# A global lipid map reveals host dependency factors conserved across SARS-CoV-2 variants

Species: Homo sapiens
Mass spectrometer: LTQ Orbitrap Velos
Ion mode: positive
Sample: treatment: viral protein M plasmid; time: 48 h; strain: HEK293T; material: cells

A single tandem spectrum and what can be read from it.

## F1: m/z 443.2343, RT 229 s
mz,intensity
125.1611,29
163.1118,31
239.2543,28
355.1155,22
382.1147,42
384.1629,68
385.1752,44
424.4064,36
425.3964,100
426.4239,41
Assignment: Ion formula probably C28H31N2O3+. Much of the strong signal is not assigned to this ion.
